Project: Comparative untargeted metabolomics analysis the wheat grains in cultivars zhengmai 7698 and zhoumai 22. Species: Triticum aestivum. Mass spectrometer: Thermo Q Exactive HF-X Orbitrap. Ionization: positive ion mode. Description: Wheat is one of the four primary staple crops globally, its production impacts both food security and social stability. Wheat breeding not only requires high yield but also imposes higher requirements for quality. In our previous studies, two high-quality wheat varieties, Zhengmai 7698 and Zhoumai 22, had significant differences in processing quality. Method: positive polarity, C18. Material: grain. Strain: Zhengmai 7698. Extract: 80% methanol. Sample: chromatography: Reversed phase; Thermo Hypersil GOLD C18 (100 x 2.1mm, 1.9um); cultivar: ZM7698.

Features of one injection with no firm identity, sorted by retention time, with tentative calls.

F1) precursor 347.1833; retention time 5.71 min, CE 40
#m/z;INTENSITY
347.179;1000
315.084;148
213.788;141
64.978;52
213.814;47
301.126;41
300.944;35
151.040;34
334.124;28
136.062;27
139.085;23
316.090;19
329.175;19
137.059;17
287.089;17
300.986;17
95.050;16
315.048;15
Fragments with one fitting formula: 95.050 C6H7O+. Formula: undetermined. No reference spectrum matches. The spectrum may be mixed.

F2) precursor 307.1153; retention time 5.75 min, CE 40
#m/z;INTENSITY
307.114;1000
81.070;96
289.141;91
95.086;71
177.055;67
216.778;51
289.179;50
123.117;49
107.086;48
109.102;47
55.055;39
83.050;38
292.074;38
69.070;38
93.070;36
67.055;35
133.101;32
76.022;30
Fragments with one fitting formula: 133.101 C10H13+, 123.117 C9H15+, 109.102 C8H13+, 107.086 C8H11+, 95.086 C7H11+, 93.070 C7H9+, 83.050 C5H7O+, 81.070 C6H9+, 69.070 C5H9+, 67.055 C5H7+, 55.055 C4H7+. Formula: undetermined. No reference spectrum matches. The spectrum may be mixed.

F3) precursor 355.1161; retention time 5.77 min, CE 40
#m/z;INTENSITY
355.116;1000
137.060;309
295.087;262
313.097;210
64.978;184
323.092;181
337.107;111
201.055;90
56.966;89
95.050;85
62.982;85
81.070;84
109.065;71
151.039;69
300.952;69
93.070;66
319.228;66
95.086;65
Ion formula probably C18H20NaO6+. This scan alone may not settle the call. The spectrum may be mixed.

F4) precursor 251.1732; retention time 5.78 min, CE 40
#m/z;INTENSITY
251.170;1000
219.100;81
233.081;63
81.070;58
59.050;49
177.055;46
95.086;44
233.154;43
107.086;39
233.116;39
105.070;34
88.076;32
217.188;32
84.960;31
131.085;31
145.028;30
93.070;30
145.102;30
Fragments with one fitting formula: 95.086 C7H11+, 88.076 C4H10NO+, 81.070 C6H9+, 59.050 C3H7O+. Formula: undetermined. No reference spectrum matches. The spectrum may be mixed.

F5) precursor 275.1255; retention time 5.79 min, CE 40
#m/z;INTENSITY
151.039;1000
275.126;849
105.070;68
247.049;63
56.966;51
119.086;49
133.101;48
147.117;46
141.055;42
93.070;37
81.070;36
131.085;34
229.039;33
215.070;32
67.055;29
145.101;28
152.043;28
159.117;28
Fragments with one fitting formula: 105.070 C8H9+. Ranked ion formulas (unconfirmed): C14H20NaO4+ 0.37. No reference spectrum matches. The spectrum may be mixed.

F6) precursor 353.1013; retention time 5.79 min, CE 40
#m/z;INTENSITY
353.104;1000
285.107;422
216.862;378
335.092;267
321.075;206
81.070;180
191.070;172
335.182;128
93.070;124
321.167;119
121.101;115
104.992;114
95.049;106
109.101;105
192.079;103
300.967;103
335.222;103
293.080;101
Neutral losses: H2O to 335.092. Fragments with one fitting formula: 121.101 C9H13+, 109.101 C8H13+, 95.049 C6H7O+, 93.070 C7H9+, 81.070 C6H9+. Formula: undetermined. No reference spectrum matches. The spectrum may be mixed.

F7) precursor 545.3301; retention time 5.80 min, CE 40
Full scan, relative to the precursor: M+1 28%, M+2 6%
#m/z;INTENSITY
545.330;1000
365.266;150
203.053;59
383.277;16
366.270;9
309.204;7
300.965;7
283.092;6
Ion formula probably C26H50NaO10+.
Assigned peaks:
545.330 precursor
383.277 C20H40NaO5+
365.266 C20H38NaO4+
309.204 C16H30NaO4+
203.053 C6H12NaO6+

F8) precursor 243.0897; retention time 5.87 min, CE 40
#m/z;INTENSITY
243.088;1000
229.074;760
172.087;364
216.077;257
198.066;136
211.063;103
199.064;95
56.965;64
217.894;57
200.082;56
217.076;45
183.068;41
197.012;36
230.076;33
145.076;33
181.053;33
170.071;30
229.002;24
Formula: undetermined. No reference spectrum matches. The spectrum may be mixed.
